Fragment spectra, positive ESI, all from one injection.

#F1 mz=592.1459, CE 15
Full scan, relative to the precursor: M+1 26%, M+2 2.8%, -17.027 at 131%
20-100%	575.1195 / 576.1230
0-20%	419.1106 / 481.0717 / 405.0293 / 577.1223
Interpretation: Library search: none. Tentative formulas, best first: C27H30NO12S+ (84% of fragment height); C24H28F2NO14+ (84% of fragment height). Precursor loses NH3 to 575.1195. tR 12.4 min.

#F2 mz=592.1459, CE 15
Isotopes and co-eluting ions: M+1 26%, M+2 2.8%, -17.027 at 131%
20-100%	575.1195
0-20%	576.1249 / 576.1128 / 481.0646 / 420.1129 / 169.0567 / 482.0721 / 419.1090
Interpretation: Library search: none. Tentative formulas, best first: C23H30NO17+ (85% of fragment height); C30H26NO12+ (88% of fragment height); C27H30NO12S+ (88% of fragment height). Precursor loses NH3 to 575.1195. tR 12.5 min.

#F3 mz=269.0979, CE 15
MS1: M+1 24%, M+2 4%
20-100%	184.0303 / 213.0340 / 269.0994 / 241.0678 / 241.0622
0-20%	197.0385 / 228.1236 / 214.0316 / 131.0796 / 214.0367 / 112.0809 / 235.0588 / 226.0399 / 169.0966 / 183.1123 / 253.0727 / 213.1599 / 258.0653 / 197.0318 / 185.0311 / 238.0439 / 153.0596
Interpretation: Tentative composition C17H17OS+. Much of the strong signal is not assigned to this ion. tR 12.5 min.

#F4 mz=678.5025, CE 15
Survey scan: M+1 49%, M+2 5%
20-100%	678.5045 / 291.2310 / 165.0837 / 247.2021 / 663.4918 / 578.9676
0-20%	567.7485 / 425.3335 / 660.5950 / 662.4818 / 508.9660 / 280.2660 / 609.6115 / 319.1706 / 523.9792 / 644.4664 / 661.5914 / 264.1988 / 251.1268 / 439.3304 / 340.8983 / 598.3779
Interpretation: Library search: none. Tentative formulas, best first: C36H73NO8P+ (58% of fragment height). tR 12.5 min.

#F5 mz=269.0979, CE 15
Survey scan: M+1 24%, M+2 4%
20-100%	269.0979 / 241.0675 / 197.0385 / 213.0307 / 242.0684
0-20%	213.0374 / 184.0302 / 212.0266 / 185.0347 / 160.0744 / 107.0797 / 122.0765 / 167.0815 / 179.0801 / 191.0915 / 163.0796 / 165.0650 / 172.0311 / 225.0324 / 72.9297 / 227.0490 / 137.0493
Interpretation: Tentatively 2,4-Diethyl-thioxanthen-9-one, CCc1cc(CC)c2sc3ccccc3c(=O)c2c1 (C17H16OS, [M+H]+). tR 12.5 min.

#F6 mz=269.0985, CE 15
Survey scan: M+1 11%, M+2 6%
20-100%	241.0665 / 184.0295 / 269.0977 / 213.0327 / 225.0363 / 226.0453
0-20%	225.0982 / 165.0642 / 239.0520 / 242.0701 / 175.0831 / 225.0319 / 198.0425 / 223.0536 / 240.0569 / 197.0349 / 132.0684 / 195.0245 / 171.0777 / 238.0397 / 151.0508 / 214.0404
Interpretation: Tentative composition C17H17OS+. A better scan would help confirm this. tR 12.6 min.

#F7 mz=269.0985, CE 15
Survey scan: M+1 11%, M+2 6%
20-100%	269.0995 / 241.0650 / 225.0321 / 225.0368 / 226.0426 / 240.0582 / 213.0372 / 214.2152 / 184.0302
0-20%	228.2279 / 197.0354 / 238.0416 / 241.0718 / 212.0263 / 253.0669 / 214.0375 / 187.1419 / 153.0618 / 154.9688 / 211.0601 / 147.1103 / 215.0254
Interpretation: [M+H]+ of C17H16OS; probably 2,4-Diethyl-thioxanthen-9-one, CCc1cc(CC)c2sc3ccccc3c(=O)c2c1 or a near isomer. tR 12.6 min.

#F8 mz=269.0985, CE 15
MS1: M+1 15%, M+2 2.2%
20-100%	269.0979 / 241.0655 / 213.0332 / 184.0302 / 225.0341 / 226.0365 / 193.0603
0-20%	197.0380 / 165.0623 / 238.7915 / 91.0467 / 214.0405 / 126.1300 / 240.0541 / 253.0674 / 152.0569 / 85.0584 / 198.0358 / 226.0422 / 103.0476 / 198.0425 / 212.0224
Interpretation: Tentative composition C17H17OS+. A better scan would help confirm this. Much of the strong signal is not assigned to this ion. tR 12.6 min.

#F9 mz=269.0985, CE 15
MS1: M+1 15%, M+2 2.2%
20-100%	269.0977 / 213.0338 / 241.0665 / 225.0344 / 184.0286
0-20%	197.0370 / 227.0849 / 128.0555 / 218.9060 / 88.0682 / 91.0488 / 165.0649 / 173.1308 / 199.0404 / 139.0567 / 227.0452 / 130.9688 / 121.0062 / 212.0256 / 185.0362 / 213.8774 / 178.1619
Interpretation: Tentatively 2,4-Diethyl-thioxanthen-9-one, CCc1cc(CC)c2sc3ccccc3c(=O)c2c1 (C17H16OS, [M+H]+). tR 12.6 min.
Peak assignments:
- 269.0977 = precursor
- 241.0665 = C15H13OS+ (C2H4 lost)
- 225.0344 = C14H9OS+ (C3H8 lost)
- 213.0338 = C13H9OS+ (C4H8 lost)
- 139.0567 = C8H11S+
Possible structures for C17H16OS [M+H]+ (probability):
- 2,4-Diethyl-thioxanthen-9-one, CCc1cc(CC)c2sc3ccccc3c(=O)c2c1 (0.52)
- 1,2-diethylthioxanthen-9-one, CCc1ccc2sc3ccccc3c(=O)c2c1CC (0.03)
- something else (0.45)

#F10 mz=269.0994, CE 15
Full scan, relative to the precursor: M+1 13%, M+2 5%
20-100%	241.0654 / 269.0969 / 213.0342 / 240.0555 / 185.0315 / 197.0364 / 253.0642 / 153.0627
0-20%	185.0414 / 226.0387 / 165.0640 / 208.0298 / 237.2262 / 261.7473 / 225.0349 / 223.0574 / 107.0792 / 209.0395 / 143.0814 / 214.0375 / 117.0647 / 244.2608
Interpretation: [M+H]+ of C17H16OS; probably 2,4-Diethyl-thioxanthen-9-one, CCc1cc(CC)c2sc3ccccc3c(=O)c2c1 or a near isomer. tR 12.6 min.
Peak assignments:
- 269.0969 = precursor
- 253.0642 = C16H13OS+ (CH4 lost)
- 241.0654 = C15H13OS+ (C2H4 lost)
- 225.0349 = C14H9OS+ (C3H8 lost)
- 223.0574 = C15H11S+ (C2H6O lost)
- 213.0342 = C13H9OS+ (C4H8 lost)
- 209.0395 = C14H9S+ (C3H8O lost)
- 185.0414 = C12H9S+ (C5H8O lost)
Possible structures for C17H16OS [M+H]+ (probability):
- 2,4-Diethyl-thioxanthen-9-one, CCc1cc(CC)c2sc3ccccc3c(=O)c2c1 (0.43)
- 1,2-diethylthioxanthen-9-one, CCc1ccc2sc3ccccc3c(=O)c2c1CC (0.05)
- something else (0.52)

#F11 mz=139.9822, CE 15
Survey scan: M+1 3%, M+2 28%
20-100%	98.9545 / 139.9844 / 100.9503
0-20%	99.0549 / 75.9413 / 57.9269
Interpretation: Reads as inorganic or metal-containing ion. A better scan would help confirm this. tR 12.6 min.

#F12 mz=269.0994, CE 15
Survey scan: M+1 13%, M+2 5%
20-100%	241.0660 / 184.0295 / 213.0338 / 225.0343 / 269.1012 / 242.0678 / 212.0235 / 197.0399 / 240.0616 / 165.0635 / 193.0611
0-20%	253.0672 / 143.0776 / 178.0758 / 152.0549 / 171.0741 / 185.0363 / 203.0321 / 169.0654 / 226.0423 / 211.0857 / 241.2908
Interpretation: [M+H]+ of C17H16OS; probably 2,4-Diethyl-thioxanthen-9-one, CCc1cc(CC)c2sc3ccccc3c(=O)c2c1 or a near isomer. A better scan would help confirm this. tR 12.6 min.
Peak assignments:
- 269.1012 = precursor
- 253.0672 = C16H13OS+ (CH4 lost)
- 241.0660 = C15H13OS+ (C2H4 lost)
- 225.0343 = C14H9OS+ (C3H8 lost)
- 213.0338 = C13H9OS+ (C4H8 lost)
- 197.0399 = C13H9S+ (C4H8O lost)
- 169.0654 = C12H9O+
Possible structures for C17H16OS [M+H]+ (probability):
- 2,4-Diethyl-thioxanthen-9-one, CCc1cc(CC)c2sc3ccccc3c(=O)c2c1 (0.42)
- 1,2-diethylthioxanthen-9-one, CCc1ccc2sc3ccccc3c(=O)c2c1CC (0.04)
- something else (0.54)

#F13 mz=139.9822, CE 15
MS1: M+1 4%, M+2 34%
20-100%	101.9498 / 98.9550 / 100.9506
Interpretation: Reads as inorganic or metal-containing ion. tR 12.7 min.

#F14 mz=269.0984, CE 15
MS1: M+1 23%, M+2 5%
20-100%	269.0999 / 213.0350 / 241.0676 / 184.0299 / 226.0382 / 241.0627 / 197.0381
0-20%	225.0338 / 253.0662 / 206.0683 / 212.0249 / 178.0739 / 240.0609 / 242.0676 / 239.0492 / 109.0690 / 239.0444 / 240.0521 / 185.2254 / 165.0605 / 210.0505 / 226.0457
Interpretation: Tentatively 2,4-Diethyl-thioxanthen-9-one, CCc1cc(CC)c2sc3ccccc3c(=O)c2c1 (C17H16OS, [M+H]+). tR 12.7 min.

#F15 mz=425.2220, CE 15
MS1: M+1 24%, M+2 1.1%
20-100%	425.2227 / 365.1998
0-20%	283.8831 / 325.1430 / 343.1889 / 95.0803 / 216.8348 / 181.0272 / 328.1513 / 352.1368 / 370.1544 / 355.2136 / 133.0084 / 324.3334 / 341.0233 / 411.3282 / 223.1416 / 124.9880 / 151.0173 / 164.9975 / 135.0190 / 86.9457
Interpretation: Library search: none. Formula: undetermined. Precursor loses C2H4O2 to 365.1998. tR 12.7 min.

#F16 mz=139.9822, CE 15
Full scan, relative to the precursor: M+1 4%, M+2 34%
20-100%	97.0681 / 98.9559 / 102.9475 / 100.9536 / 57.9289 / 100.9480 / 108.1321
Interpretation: Reads as inorganic or metal-containing ion. A better scan would help confirm this. tR 12.7 min.

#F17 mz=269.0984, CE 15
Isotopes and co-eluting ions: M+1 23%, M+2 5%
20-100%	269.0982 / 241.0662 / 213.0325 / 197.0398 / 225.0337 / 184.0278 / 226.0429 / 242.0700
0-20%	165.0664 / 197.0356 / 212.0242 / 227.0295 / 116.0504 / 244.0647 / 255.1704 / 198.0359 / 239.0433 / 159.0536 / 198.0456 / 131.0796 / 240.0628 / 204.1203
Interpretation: Tentative composition C17H17OS+. A better scan would help confirm this. tR 12.7 min.

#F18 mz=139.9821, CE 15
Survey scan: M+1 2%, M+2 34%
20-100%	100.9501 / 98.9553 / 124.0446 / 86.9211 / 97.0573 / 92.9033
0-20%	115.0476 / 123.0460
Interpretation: Reads as inorganic or metal-containing ion. A better scan would help confirm this. tR 12.7 min.

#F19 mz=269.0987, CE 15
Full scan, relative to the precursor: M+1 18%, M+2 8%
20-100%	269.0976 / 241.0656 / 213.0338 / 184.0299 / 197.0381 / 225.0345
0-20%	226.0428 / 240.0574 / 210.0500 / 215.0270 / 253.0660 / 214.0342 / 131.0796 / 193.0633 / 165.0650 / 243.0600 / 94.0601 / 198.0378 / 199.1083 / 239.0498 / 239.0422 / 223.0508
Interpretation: Tentatively 2,4-Diethyl-thioxanthen-9-one, CCc1cc(CC)c2sc3ccccc3c(=O)c2c1 (C17H16OS, [M+H]+). Likely class: Benzothiophenes. A better scan would help confirm this. tR 12.7 min.
Peak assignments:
- 269.0976 = precursor
- 253.0660 = C16H13OS+ (CH4 lost)
- 241.0656 = C15H13OS+ (C2H4 lost)
- 239.0498 = C15H11OS+ (C2H6 lost)
- 225.0345 = C14H9OS+ (C3H8 lost)
- 213.0338 = C13H9OS+ (C4H8 lost)
- 193.0633 = C14H9O+ (C3H8S lost)
Possible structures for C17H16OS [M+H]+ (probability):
- 2,4-Diethyl-thioxanthen-9-one, CCc1cc(CC)c2sc3ccccc3c(=O)c2c1 (0.59)
- something else (0.41)

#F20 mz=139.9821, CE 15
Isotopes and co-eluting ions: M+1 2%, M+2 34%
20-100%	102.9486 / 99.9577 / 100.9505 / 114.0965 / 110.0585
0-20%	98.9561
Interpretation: Reads as inorganic or metal-containing ion. tR 12.7 min.

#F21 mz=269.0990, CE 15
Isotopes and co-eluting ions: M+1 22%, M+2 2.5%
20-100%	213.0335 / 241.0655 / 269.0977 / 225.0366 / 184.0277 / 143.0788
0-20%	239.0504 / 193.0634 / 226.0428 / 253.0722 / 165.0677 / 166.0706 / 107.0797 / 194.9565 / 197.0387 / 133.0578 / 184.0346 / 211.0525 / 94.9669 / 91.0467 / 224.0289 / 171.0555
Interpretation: Tentatively 2,4-Diethyl-thioxanthen-9-one, CCc1cc(CC)c2sc3ccccc3c(=O)c2c1 (C17H16OS, [M+H]+). Likely class: Benzothiophenes. A better scan would help confirm this. tR 12.8 min.
Peak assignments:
- 269.0977 = precursor
- 241.0655 = C15H13OS+ (C2H4 lost)
- 239.0504 = C15H11OS+ (C2H6 lost)
- 225.0366 = C14H9OS+ (C3H8 lost)
- 213.0335 = C13H9OS+ (C4H8 lost)
- 193.0634 = C14H9O+ (C3H8S lost)
- 165.0677 = C13H9+
Possible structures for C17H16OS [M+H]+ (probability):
- 2,4-Diethyl-thioxanthen-9-one, CCc1cc(CC)c2sc3ccccc3c(=O)c2c1 (0.53)
- something else (0.47)

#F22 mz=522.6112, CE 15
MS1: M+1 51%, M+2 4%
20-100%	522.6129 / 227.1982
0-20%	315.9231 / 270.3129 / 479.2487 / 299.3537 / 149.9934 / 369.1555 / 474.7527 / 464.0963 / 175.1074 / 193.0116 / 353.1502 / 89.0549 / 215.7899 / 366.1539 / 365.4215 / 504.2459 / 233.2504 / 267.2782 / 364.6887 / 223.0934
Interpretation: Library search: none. Formula: undetermined. tR 12.8 min.

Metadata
Mass spectrometer: Waters SYNAPT G2-S
